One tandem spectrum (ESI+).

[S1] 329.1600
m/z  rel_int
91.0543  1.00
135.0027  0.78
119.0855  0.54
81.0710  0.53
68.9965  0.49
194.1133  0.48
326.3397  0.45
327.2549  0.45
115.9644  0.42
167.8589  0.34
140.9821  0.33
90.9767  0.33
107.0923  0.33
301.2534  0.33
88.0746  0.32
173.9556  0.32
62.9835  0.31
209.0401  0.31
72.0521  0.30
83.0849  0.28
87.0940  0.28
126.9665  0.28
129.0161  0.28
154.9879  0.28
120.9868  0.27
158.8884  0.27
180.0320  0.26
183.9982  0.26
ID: Ion formula probably C16H25O7+. Much of the strong signal is not assigned to this ion. Elutes at 9.7 min.

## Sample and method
Run type: blank
Dataset: 20200311 Pseudomonas psychrophila sp JB418 MS2
Keywords: Pseudomonas psychrophila
